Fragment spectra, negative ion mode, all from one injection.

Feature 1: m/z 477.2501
87.0087; 5336 "C3H3O3-"
313.2170; 1132 "C21H29O2-"
315.2325; 822 "C21H31O2-"
329.2117; 2075 "C21H29O3-"
345.2441; 707 "C22H33O3-"
357.2437; 1797 "C23H33O3-"
371.2231; 3100 "C23H31O4-"
431.2396; 737
445.2233; 2036 "C25H33O7- loss of CH4O"
477.2491; 9999 "precursor"
What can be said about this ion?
Ion formula probably C26H37O8-.

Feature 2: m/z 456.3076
116.0717; 337 "C5H10NO2-"
117.0193; 476 "C4H5O4-"
130.0872; 1656 "C6H12NO2-"
215.1397; 358 "C10H19N2O3-"
228.1712; 910 "C11H22N3O2-"
268.1780; 231
312.1682; 455 "C15H24N2O5-•"
314.1724; 477 "C14H24N3O5-"
328.1880; 873 "C15H26N3O5-"
356.1584; 1100
368.1947; 1243 "C18H28N2O6-•"
412.1844; 758
428.1790; 355
456.3076; 9999 "precursor"
Identity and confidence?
C23H42N3O6-; most likely C23H43N3O6 as [M-H]-. No structure assigned.

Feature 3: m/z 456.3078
73.0295; 1298 "C3H5O2-"
117.0194; 2820 "C4H5O4-"
130.0875; 4454 "C6H12NO2-"
171.1505; 2276 "C9H19N2O-"
228.1715; 2017 "C11H22N3O2-"
268.1782; 1999
312.1683; 1644 "C15H24N2O5-•"
328.1880; 970 "C15H26N3O5-"
355.1559; 922
356.1586; 5006
368.1955; 5336 "C18H28N2O6-•"
412.1852; 2285
428.1789; 1116
456.3066; 9999 "precursor"
What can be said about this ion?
C23H42N3O6-; most likely C23H43N3O6 as [M-H]-. No structure assigned.

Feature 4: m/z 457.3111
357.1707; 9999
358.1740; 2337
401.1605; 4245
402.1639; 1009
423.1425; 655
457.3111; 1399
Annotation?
Composition C23H42N3O6-; not identified further. What was isolated is the M+1 isotope of that ion.

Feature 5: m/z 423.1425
139.0013; 3200 "C4H4NaO4-"
157.0119; 2727 "C4H6NaO5-"
239.1442; 1705 "C17H19O-"
379.1509; 1473
397.1636; 743
411.1427; 7455
423.1403; 9999 "precursor"
Which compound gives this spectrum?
C22H24NaO7-; most likely C22H26O7 as [M+Na-2H]-. No structure assigned. Another ion of the same compound would help confirm this.

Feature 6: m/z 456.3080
117.0196; 922 "C4H5O4-"
130.0876; 1755 "C6H12NO2-"
215.1402; 440 "C10H19N2O3-"
228.1719; 950 "C11H22N3O2-"
268.1786; 482 "C14H24N2O3-•"
312.1693; 748 "C15H24N2O5-•"
314.1723; 389 "C14H24N3O5-"
328.1881; 994 "C15H26N3O5-"
355.1563; 353
356.1588; 1775
368.1957; 1840 "C18H28N2O6-•"
412.1854; 1066
428.1803; 405
456.3075; 9999 "precursor"
What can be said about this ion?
C23H42N3O6-; most likely C23H43N3O6 as [M-H]-. No structure assigned.

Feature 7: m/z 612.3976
88.0404; 1030 "C3H6NO2-"
129.0671; 269 "C5H9N2O2-"
159.0775; 376 "C6H11N2O3-"
172.1093; 221 "C7H14N3O2-"
196.1096; 392 "C9H14N3O2-"
210.1251; 715 "C10H16N3O2-"
228.1355; 334 "C10H18N3O3-"
295.1784; 484 "C14H23N4O3-"
313.1885; 1116 "C14H25N4O4-"
441.3091; 417 "C22H41N4O5-"
470.2615; 233 "C21H36N5O7-"
484.2778; 506 "C22H38N5O7-"
566.3567; 3198 "C28H48N5O7- loss of C2H6O"
612.3986; 9999 "precursor"
Annotation?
C30H54N5O8-; most likely C30H55N5O8 as [M-H]-. No structure assigned.

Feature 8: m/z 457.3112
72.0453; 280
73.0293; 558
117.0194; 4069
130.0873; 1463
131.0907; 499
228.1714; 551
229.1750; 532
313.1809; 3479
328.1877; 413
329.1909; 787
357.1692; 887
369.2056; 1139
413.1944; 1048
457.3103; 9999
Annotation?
C23H42N3O6-; most likely C23H43N3O6 as [M-H]-. No structure assigned. What was isolated is the M+1 isotope of that ion.

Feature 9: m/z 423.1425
139.0011; 2397 "C4H4NaO4-"
157.0116; 2138 "C4H6NaO5-"
201.0014; 364 "C5H6NaO7-"
239.1439; 1268 "C17H19O-"
379.1508; 1014
397.1630; 543
411.1425; 6684
423.1417; 9999 "precursor"
Annotation?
C22H24NaO7-; most likely C22H26O7 as [M+Na-2H]-. No structure assigned. Another ion of the same compound would help confirm this.

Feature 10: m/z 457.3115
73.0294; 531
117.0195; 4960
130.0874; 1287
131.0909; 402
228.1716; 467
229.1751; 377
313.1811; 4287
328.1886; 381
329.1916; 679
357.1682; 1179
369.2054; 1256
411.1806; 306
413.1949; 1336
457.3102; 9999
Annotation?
C23H42N3O6-; most likely C23H43N3O6 as [M-H]-. No structure assigned. What was isolated is the M+1 isotope of that ion.

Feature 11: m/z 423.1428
139.0014; 2986 "C4H4NaO4-"
157.0120; 2479 "C4H6NaO5-"
239.1446; 1391 "C17H19O-"
379.1520; 1070 "C21H24NaO5- loss of CO2"
397.1634; 577
411.1432; 7309
423.1421; 9999 "precursor"
Identity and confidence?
C22H24NaO7-; most likely C22H26O7 as [M+Na-2H]-. No structure assigned. Another ion of the same compound would help confirm this.

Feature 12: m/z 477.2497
295.1548; 3715 "C16H23O5-"
415.2489; 1055 "C25H35O5- loss of CH2O3"
419.2440; 581 "C24H35O6- loss of C2H2O2"
477.2497; 9999 "precursor"
Best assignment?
Ion formula probably C26H37O8-.

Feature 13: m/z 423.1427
139.0013; 3994 "C4H4NaO4-"
157.0119; 2549 "C4H6NaO5-"
181.0510; 797 "C9H9O4-"
201.0021; 1102 "C5H6NaO7-"
239.1443; 1996 "C17H19O-"
379.1524; 2468 "C21H24NaO5- loss of CO2"
411.1427; 9999
423.1410; 3552 "precursor"
Best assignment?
C22H24NaO7-; most likely C22H26O7 as [M+Na-2H]-. No structure assigned. Another ion of the same compound would help confirm this.

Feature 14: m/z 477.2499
87.0087; 1931 "C3H3O3-"
313.2178; 485 "C21H29O2-"
329.2116; 832 "C21H29O3-"
329.2499; 250
345.2434; 361 "C22H33O3-"
357.2437; 1119 "C23H33O3-"
371.2227; 1717 "C23H31O4-"
431.2379; 421
445.2235; 918 "C25H33O7- loss of CH4O"
477.2493; 9999 "precursor"
Annotation?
Ion formula probably C26H37O8-.

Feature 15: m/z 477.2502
87.0088; 1825 "C3H3O3-"
313.2179; 432 "C21H29O2-"
329.2119; 710 "C21H29O3-"
345.2442; 269 "C22H33O3-"
357.2441; 1067 "C23H33O3-"
371.2234; 1514 "C23H31O4-"
431.2284; 437
445.2241; 898 "C25H33O7- loss of CH4O"
477.2496; 9999 "precursor"
What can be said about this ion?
Ion formula probably C26H37O8-.
